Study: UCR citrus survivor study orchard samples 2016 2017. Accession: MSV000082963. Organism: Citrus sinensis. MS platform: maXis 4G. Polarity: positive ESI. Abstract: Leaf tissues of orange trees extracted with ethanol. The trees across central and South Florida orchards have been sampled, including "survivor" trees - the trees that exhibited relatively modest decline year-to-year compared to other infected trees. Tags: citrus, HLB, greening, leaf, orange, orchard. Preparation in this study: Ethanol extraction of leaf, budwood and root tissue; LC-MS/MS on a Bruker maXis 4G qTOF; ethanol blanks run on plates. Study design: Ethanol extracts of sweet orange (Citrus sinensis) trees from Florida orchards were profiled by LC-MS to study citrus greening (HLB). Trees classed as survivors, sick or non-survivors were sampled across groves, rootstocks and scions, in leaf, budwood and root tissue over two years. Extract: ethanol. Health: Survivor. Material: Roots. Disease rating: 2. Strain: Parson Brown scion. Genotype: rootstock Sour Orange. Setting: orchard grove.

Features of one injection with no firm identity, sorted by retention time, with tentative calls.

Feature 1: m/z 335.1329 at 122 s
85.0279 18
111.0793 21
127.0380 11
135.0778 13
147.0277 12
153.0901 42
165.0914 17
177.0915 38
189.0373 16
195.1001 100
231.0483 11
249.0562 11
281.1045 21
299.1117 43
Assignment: Losses from the precursor: 2 H2O to 299.1117. Small ions: 153.0901 C9H13O2+, 147.0277 C5H7O5+, 127.0380 C6H7O3+, 111.0793 C7H11O+, 85.0279 C4H5O2+. Candidate ion formulas, none certain: C15H19N4O5+ 0.12. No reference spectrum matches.

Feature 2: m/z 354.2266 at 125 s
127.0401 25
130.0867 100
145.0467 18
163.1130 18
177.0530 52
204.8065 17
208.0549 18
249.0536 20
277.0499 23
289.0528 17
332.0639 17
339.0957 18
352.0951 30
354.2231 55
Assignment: No formula scored well. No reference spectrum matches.

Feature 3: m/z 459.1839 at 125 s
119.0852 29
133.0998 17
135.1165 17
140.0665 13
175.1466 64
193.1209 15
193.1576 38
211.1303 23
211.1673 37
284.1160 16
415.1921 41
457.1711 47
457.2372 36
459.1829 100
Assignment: Losses from the precursor: CO2 to 415.1921. Small ions: 135.1165 C10H15+, 133.0998 C10H13+, 119.0852 C9H11+. No formula scored well. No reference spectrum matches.

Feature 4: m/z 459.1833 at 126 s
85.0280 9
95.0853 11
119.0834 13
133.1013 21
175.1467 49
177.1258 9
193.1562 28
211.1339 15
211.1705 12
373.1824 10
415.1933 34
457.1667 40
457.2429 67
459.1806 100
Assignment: Losses from the precursor: CO2 to 415.1933, C3H2O3 to 373.1824. Small ions: 95.0853 C7H11+, 85.0280 C4H5O2+. No formula scored well. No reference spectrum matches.

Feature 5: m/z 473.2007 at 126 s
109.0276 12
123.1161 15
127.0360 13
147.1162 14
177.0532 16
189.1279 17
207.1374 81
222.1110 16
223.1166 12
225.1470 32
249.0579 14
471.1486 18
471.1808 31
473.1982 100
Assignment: Ion formula probably C22H33O11+. This scan alone may not settle the call.

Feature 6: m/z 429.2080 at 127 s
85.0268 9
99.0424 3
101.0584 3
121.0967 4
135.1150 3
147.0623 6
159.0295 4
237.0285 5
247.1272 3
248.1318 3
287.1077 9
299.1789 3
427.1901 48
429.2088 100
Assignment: Small ions: 121.0967 C4H13N2O2+. No formula scored well. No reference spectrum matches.

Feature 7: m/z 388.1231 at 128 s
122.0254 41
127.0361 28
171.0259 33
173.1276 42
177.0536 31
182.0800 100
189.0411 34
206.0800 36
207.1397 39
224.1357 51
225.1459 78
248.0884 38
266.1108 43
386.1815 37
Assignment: Ion formula probably C16H22NO10+. This scan alone may not settle the call.

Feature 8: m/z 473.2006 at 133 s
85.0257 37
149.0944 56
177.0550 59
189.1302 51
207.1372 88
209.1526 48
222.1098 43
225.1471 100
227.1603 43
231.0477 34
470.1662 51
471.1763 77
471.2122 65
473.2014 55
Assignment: No formula scored well. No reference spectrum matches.

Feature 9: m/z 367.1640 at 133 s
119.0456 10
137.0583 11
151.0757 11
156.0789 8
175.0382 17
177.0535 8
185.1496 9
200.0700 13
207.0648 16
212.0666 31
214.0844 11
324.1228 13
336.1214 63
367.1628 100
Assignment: Losses from the precursor: CH5N to 336.1214. Small ions: 156.0789 C11H10N+. No formula scored well. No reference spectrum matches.

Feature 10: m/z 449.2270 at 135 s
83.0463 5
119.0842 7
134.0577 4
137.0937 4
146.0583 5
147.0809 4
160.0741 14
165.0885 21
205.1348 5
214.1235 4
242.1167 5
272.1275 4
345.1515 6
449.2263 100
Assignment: Small ions: 119.0842 C9H11+. No formula scored well. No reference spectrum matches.

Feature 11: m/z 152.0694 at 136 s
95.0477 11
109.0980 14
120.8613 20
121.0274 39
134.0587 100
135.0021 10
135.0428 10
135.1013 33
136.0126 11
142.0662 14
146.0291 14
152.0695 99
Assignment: Likely formula C8H9NO2 ([M+H]+, ion C8H10NO2+). This scan alone may not settle the call. Confidence 0.91.
Chance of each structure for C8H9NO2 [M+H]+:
N-Methylanthranilic Acid, CNc1ccccc1C(=O)O (0.12)
something else (0.88)
Assigned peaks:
152.0695 C8H10NO2+ precursor
135.0428 C8H7O2+ (loss of NH3)
134.0587 C8H8NO+ (loss of H2O)
121.0274 C7H5O2+ (loss of CH5N)
95.0477 C6H7O+ (loss of C2H3NO)

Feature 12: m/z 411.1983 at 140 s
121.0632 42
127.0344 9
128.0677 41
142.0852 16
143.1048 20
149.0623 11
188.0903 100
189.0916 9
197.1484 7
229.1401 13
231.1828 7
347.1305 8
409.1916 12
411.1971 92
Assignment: Small ions: 142.0852 C7H12NO2+. No formula scored well. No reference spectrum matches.

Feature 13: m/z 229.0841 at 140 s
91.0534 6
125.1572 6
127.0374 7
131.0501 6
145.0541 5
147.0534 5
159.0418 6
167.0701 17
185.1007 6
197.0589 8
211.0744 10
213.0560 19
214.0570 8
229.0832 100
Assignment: Ion formula probably C14H13O3+.

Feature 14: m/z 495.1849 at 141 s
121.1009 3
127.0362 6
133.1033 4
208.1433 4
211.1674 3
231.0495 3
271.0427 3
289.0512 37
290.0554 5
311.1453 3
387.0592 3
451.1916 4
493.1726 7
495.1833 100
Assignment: Small ions: 121.1009 C9H13+. No formula scored well. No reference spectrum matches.

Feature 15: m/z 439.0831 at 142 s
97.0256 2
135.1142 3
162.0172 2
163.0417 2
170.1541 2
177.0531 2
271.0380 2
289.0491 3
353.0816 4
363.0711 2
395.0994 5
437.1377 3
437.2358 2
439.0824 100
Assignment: Ion formula probably C17H20NaO12+. This scan alone may not settle the call.

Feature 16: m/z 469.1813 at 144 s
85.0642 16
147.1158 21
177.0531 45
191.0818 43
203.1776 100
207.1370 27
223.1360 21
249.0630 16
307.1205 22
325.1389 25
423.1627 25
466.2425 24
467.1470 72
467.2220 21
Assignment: Small ions: 147.1158 C11H15+, 85.0642 C5H9O+. No formula scored well. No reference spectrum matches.

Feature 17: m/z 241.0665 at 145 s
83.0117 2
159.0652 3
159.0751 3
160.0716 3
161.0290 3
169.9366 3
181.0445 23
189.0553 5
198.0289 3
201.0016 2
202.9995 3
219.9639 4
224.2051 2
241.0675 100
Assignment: Ion formula probably C9H14NaO6+.

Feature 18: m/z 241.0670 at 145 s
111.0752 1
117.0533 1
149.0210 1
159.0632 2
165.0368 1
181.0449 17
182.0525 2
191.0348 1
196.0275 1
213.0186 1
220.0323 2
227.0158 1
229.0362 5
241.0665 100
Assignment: Tentatively triacetin, CC(=O)OCC(COC(C)=O)OC(C)=O or a related isomer (C9H14O6, [M+Na]+). Confidence 0.63.
Chance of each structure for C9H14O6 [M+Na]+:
triacetin, CC(=O)OCC(COC(C)=O)OC(C)=O (0.43)
dimethyl 3-acetyloxypentanedioate, COC(=O)CC(CC(=O)OC)OC(C)=O (0.09)
something else (0.48)
Assigned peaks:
241.0665 C9H14NaO6+ precursor
181.0449 C7H10NaO4+ (loss of C2H4O2)
159.0632 C7H11O4+ (loss of C2H3NaO2)
117.0533 C5H9O3+

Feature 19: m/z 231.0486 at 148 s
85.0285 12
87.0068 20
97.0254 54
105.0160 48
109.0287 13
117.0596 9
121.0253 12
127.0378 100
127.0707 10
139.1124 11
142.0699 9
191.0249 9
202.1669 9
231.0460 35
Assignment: Ion formula probably C9H11O7+.

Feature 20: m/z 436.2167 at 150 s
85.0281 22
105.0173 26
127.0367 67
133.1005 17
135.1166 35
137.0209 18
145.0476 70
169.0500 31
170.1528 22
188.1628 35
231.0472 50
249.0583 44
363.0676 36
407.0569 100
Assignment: The ion is C19H34NO10+. This scan alone may not settle the call. Confidence 0.96.
Assigned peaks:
249.0583 C9H13O8+
231.0472 C9H11O7+
188.1628 C10H22NO2+
170.1528 C10H20NO+
169.0500 C11H7NO+•
145.0476 C6H9O4+
135.1166 C10H15+
133.1005 C10H13+
105.0173 C3H5O4+
85.0281 C4H5O2+

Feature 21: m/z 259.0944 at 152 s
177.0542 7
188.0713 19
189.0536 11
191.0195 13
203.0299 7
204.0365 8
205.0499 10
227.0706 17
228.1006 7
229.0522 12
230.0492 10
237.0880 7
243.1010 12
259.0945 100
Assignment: The ion is C15H15O4+. This scan alone may not settle the call.

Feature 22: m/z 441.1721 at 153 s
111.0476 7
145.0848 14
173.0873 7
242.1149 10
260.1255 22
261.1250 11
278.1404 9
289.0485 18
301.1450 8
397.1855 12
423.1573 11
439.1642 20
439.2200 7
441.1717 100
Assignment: Ion formula probably C19H30NaO10+. This scan alone may not settle the call.

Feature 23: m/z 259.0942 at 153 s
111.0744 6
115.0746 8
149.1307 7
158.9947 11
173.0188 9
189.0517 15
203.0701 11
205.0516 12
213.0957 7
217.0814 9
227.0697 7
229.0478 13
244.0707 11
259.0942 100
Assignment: The ion is C15H15O4+. This scan alone may not settle the call.

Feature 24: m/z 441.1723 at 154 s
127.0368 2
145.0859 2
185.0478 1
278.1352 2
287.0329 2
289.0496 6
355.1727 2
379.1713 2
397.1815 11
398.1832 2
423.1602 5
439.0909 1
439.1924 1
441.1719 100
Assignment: Ion formula probably C19H30NaO10+. This scan alone may not settle the call. Confidence 0.79.
Assigned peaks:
441.1719 C19H30NaO10+ precursor
423.1602 C19H28NaO9+ (loss of H2O)
397.1815 C18H30NaO8+ (loss of CO2)
379.1713 C18H28NaO7+ (loss of CH2O3)
355.1727 C18H27O7+ (loss of CH3NaO3)
289.0496 C9H14NaO9+

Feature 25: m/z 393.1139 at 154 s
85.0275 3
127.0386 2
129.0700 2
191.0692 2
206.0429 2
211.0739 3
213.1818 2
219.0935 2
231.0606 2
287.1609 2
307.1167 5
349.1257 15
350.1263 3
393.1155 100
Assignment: Losses from the precursor: C6H10O5 to 231.0606. Small ions: 127.0386 C6H7O3+, 85.0275 C4H5O2+. No formula scored well. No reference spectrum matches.

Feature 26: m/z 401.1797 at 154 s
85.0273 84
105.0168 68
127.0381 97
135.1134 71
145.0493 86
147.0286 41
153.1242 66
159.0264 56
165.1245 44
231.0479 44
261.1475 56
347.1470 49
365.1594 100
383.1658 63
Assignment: Losses from the precursor: 3 H2O to 347.1470. Candidate ion formulas, none certain: C20H25N4O5+ 0.64. Top candidate: [M+H]+ of C20H24N4O5. Assuming C20H25N4O5+: main product ions: 365.1594 C20H21N4O3+, 347.1470 C20H19N4O2+, 261.1475 C16H21O3+, 127.0381 C6H7O3+, 105.0168 C3H5O4+, 85.0273 C4H5O2+. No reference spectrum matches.

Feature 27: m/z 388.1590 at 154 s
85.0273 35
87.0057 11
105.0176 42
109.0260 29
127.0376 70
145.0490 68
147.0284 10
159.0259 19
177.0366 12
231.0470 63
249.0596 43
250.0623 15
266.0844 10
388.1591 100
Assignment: Ion formula probably C17H26NO9+. Confidence 0.60.
Assigned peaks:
388.1591 C17H26NO9+ precursor
266.0844 C9H16NO8+
147.0284 C5H7O5+
145.0490 C6H9O4+
127.0376 C6H7O3+
105.0176 C3H5O4+
85.0273 C4H5O2+

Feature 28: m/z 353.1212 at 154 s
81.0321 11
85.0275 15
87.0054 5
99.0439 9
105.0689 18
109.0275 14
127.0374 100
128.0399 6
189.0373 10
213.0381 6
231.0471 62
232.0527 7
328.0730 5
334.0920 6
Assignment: Likely formula C17H20O8 ([M+H]+, ion C17H21O8+). Confidence 0.72.
Assigned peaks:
231.0471 C9H11O7+
213.0381 C9H9O6+
189.0373 C7H9O6+
127.0374 C6H7O3+
109.0275 C6H5O2+
105.0689 C8H9+
99.0439 C5H7O2+
85.0275 C4H5O2+
81.0321 C5H5O+

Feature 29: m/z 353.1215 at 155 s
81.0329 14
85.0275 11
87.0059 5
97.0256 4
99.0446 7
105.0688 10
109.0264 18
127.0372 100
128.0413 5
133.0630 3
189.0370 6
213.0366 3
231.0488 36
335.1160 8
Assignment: Likely formula C17H20O8 ([M+H]+, ion C17H21O8+). Confidence 0.73.
Assigned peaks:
231.0488 C9H11O7+
189.0370 C7H9O6+
127.0372 C6H7O3+
105.0688 C8H9+
85.0275 C4H5O2+
81.0329 C5H5O+
